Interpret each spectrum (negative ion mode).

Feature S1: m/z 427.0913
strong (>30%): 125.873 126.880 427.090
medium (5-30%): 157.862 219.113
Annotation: Reads as inorganic or metal-containing ion. (p = 0.80). Observed at 165 s.

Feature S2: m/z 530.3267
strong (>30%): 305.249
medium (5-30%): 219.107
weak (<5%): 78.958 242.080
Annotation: Likely formula C27H50NO7P ([M-H]-, ion C27H49NO7P-). (p = 0.94). Observed at 166 s.
Chance of each structure for C27H50NO7P [M-H]-: 0.12 CCCCCCCCC=CCC=CCC=CCCCC(=O)OCC(O)COP(=O)(O)OCCN(C)C (in silico) | 0.88 not listed
Peak assignments: 219.107 C16H13N-• | 242.080 C7H17NO6P- | 305.249 C20H33O2-

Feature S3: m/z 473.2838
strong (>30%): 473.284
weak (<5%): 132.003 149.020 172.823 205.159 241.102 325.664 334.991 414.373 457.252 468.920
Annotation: Ion formula probably C28H42O4P-. A better scan would help confirm this. Observed at 167 s.

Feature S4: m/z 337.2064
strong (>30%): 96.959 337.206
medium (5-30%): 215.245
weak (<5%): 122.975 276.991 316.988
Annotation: Ion formula C16H33O5S-; adduct and structure open. Observed at 170 s.

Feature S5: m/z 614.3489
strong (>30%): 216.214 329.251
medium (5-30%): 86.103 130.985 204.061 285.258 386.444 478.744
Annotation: Ion formula probably C31H53NO9P-. A better scan would help confirm this. Much of the strong signal is not assigned to this ion. Observed at 172 s.

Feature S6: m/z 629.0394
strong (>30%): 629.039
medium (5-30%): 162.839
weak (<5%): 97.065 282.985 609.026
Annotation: Reads as inorganic or metal-containing ion. A better scan would help confirm this. (p = 0.78). Observed at 173 s.

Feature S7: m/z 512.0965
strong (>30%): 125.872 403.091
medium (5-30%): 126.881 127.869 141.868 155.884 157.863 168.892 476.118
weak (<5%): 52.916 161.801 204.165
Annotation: Reads as inorganic or metal-containing ion. (p = 0.80). Observed at 173 s.

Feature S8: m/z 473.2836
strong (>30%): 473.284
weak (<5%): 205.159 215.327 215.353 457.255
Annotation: Ion formula probably C28H42O4P-. A better scan would help confirm this. Observed at 179 s.

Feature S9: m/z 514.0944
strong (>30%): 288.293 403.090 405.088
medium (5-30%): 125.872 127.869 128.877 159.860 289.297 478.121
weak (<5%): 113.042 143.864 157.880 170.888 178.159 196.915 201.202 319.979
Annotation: Reads as inorganic or metal-containing ion. A better scan would help confirm this. (p = 0.78). Observed at 183 s.

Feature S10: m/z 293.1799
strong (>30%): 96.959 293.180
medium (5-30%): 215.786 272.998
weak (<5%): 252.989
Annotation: Likely formula C14H30O4S ([M-H]-, ion C14H29O4S-). Observed at 187 s.

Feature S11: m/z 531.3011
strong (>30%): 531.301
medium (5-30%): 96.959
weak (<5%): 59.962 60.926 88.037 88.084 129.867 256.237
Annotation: Ion formula probably C27H47O8S-. Observed at 188 s.

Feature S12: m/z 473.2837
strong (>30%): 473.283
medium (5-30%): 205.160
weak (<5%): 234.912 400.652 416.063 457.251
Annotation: Ion formula probably C28H42O4P-. (p = 0.80). Observed at 189 s.
Chance of each structure for C28H43O4P [M-H]-: 0.38 CC(C)(C)CC(C)(C)c1ccc(OP(=O)(O)Oc2ccc(C(C)(C)CC(C)(C)C)cc2)cc1 | 0.08 bis(2,4-ditert-butylphenyl) hydrogen phosphate, CC(C)(C)c1ccc(OP(=O)(O)Oc2ccc(C(C)(C)C)cc2C(C)(C)C)c(C(C)(C)C)c1 | 0.06 bis(4-octylphenyl) hydrogen phosphate, CCCCCCCCc1ccc(OP(=O)(O)Oc2ccc(CCCCCCCC)cc2)cc1 | 0.05 bis(2,3-dibutylphenyl) hydrogen phosphate, CCCCc1cccc(OP(=O)(O)Oc2cccc(CCCC)c2CCCC)c1CCCC | 0.04 bis(2,6-dibutylphenyl) hydrogen phosphate, CCCCc1cccc(CCCC)c1OP(=O)(O)Oc1c(CCCC)cccc1CCCC | 0.39 not listed
Peak assignments: 205.160 C14H21O- | 473.283 C28H42O4P- (precursor)

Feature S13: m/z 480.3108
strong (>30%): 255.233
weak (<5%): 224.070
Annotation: Likely formula C23H48NO7P ([M-H]-, ion C23H47NO7P-). Class: Glycerophospholipids. (p = 0.99). Observed at 191 s.
Chance of each structure for C23H48NO7P [M-H]-: 0.30 CCCCCCCCCCCCCCCC(=O)OCC(O)COP(=O)(O)OCCN(C)C | 0.70 not listed
Peak assignments: 224.070 C7H15NO5P- | 255.233 C16H31O2-

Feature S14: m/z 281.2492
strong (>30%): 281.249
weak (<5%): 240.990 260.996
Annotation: Ion formula C18H33O2-; adduct and structure open. Possibly formed in the source. Observed at 200 s.

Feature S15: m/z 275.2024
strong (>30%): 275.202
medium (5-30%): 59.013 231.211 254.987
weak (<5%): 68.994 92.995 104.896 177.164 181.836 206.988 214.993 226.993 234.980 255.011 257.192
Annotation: Ion formula C18H27O2-; adduct and structure open. Observed at 200 s.

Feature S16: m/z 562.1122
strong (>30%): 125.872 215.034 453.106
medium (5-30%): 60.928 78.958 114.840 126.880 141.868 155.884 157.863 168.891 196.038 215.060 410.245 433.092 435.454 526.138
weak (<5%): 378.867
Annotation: Reads as inorganic or metal-containing ion. (p = 0.80). Observed at 201 s.

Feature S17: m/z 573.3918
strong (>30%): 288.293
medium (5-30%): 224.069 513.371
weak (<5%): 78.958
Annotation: Precursor loses C2H4O2 to 513.371. Formula candidates: C33H53N2O6- 0.63. Top candidate: [M-H]- of C33H54N2O6. Under C33H53N2O6-: fragments: 513.371 C31H49N2O4-, 288.293 C17H38NO2-. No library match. Observed at 203 s.

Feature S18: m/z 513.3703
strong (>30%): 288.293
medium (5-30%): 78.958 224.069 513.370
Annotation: Formula candidates: C23H53N4O6S- 0.34. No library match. Observed at 208 s.

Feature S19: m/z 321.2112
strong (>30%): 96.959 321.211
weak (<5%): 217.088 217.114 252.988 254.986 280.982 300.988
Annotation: Likely formula C16H34O4S ([M-H]-, ion C16H33O4S-). Observed at 208 s.

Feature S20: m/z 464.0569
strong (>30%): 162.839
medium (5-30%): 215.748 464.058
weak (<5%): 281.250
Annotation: Reads as inorganic or metal-containing ion. (p = 0.80). Observed at 215 s.

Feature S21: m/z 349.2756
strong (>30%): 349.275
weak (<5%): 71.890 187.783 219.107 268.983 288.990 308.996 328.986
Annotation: Ion formula probably C22H37O3-. Observed at 219 s.

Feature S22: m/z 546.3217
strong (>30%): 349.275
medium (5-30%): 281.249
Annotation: Likely formula C27H50NO8P ([M-H]-, ion C27H49NO8P-). (p = 0.97). Observed at 222 s.
Chance of each structure for C27H50NO8P [M-H]-: 0.09 CCCCCc1oc(CCCCCCCCCCC(=O)OCC(O)COP(=O)(O)OCCN)c(C)c1C (in silico) | 0.04 CCCCCc1oc(CCCCCCCCCCC(=O)OC(CO)COP(=O)(O)OCCN)c(C)c1C (in silico) | 0.87 not listed
Peak assignments: 281.249 C18H33O2- | 349.275 C22H37O3-

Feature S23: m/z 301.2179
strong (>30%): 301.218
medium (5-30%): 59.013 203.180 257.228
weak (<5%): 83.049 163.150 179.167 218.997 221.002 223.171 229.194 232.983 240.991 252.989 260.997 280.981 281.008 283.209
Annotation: A weak lead: FA 20:5, C20H30O2, [M-H]-. A better scan would help confirm this. (p = 0.55). Observed at 226 s.
Peak assignments: 163.150 C12H19- | 203.180 C15H23- (loss of C5H6O2) | 223.171 C14H23O2- (loss of C6H6) | 257.228 C19H29- (loss of CO2) | 283.209 C20H27O- (loss of H2O) | 301.218 C20H29O2- (precursor)

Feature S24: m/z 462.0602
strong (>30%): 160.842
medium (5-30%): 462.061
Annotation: Reads as inorganic or metal-containing ion. (p = 0.80). Observed at 227 s.

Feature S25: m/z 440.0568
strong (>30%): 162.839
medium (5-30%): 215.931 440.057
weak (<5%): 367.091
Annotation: Reads as inorganic or metal-containing ion. (p = 0.80). Observed at 227 s.

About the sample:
Organism: Danio rerio
Acquired on: Thermo Q Exactive HF-X Orbitrap
Study design: Lipidomics of skeletal muscle from zebrafish lacking Tango2, a gene mutated in human episodic rhabdomyolysis, compared with wild-type siblings. The study asks how Tango2 deficiency alters glycerolipid composition at the basal state.
Genotype: wild type
Method: reversed phase C18, positive/negative switching, lipidomics
Material: muscle
Time: 4 weeks
Sample: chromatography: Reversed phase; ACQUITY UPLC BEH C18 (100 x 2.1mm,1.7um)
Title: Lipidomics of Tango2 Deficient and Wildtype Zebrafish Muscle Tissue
